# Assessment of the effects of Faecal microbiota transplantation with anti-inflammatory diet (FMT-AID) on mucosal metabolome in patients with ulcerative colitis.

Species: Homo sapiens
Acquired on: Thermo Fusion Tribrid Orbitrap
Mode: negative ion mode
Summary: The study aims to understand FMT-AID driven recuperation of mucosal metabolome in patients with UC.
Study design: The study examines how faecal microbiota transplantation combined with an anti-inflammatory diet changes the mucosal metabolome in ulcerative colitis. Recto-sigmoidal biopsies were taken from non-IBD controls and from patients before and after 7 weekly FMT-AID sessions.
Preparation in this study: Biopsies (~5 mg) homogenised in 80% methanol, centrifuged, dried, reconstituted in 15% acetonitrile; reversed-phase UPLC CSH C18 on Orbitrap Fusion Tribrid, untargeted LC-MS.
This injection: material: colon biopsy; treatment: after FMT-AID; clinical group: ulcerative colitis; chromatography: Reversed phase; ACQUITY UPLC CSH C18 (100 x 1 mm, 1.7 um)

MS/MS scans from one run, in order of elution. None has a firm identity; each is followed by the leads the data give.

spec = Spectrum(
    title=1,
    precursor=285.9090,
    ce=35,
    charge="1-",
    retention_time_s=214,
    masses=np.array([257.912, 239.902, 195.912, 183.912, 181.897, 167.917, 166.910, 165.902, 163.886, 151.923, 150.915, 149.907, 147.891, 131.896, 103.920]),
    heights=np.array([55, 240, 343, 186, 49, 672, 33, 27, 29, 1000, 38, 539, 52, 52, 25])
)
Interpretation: Reads as inorganic or metal-containing ion.

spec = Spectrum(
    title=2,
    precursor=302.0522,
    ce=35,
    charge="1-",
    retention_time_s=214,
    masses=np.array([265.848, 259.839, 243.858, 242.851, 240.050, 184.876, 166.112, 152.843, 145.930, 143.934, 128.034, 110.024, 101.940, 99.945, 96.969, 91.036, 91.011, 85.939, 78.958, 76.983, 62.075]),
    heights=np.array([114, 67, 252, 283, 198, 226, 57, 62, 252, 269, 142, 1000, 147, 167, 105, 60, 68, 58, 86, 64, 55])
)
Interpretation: Reads as inorganic or metal-containing ion.

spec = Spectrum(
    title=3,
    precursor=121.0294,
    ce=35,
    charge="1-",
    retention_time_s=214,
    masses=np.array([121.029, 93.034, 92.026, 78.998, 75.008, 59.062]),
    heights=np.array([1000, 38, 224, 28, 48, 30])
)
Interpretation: Tentatively 4-hydroxybenzaldehyde, O=Cc1ccc(O)cc1 or a related isomer (C7H6O2, [M-H]-). Likely class: Organooxygen compounds.
Possible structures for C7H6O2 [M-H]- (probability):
4-hydroxybenzaldehyde, O=Cc1ccc(O)cc1: 49%
3-Hydroxybenzaldehyde, O=Cc1cccc(O)c1: 18%
3-(hydroxymethylidene)cyclopenta-1,4-diene-1-carbaldehyde, O=CC1=CC(=CO)C=C1: 4%
not listed: 29%
Peak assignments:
121.029 C7H5O2- precursor
93.034 C6H5O- loss of CO
92.026 C6H4O-•

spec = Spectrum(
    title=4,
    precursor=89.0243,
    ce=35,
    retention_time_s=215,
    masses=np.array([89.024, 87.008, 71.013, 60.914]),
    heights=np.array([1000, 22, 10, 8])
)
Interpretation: C3H5O3-; most likely C3H6O3 as [M-H]-. No structure assigned.

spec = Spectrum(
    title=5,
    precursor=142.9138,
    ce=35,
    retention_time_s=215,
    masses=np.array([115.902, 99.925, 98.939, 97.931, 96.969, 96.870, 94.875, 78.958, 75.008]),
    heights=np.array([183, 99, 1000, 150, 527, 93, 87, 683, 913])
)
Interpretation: Reads as inorganic or metal-containing ion.

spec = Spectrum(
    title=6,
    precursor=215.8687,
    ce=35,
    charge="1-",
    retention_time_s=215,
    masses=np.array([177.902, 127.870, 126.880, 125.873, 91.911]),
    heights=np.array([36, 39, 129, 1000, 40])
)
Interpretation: Reads as inorganic or metal-containing ion.

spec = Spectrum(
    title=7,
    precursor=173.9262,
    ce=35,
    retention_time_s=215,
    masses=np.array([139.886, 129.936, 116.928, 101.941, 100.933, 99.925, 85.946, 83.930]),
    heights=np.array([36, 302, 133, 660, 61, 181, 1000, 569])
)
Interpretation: Reads as inorganic or metal-containing ion.

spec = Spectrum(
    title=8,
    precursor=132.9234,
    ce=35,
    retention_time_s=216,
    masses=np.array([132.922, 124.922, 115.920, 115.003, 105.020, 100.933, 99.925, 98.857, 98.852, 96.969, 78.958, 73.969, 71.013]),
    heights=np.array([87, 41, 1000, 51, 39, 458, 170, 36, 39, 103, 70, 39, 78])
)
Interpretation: Reads as inorganic or metal-containing ion.

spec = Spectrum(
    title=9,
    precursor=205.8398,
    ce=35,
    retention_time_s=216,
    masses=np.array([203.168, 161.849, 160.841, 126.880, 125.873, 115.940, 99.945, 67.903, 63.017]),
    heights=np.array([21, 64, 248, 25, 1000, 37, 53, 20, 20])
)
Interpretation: Reads as inorganic or metal-containing ion.

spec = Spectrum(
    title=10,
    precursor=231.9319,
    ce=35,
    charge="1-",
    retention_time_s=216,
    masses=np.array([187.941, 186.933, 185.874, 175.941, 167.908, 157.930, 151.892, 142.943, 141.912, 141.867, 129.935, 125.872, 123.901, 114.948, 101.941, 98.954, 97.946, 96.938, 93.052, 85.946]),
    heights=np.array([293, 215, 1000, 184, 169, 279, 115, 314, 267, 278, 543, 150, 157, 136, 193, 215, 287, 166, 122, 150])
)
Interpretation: Reads as inorganic or metal-containing ion.

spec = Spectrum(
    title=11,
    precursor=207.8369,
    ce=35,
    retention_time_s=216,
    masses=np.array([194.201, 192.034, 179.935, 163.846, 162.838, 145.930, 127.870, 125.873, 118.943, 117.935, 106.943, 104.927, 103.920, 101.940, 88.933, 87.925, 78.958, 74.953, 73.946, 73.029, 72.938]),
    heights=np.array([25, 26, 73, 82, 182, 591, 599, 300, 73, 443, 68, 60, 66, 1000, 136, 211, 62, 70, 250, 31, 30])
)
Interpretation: Reads as inorganic or metal-containing ion. The spectrum may be mixed.

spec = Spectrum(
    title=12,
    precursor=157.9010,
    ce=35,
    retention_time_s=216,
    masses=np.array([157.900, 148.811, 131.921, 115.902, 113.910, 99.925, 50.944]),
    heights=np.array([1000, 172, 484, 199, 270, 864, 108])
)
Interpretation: Reads as inorganic or metal-containing ion. The spectrum may be mixed.

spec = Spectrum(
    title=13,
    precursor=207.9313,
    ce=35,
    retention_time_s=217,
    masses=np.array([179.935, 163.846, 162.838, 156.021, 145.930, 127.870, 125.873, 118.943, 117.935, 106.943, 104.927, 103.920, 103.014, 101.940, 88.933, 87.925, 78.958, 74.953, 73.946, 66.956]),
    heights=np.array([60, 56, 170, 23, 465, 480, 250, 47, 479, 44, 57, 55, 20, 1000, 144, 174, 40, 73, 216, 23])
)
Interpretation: Reads as inorganic or metal-containing ion.

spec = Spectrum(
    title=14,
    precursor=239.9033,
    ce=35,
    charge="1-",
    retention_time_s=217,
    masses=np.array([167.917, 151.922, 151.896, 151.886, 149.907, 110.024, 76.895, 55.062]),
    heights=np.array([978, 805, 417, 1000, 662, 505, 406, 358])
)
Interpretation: Reads as inorganic or metal-containing ion.

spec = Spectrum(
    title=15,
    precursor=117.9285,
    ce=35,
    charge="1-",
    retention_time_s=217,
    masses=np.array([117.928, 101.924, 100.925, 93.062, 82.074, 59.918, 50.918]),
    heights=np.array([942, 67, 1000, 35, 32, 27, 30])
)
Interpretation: Reads as inorganic or metal-containing ion. This scan alone may not settle the call.
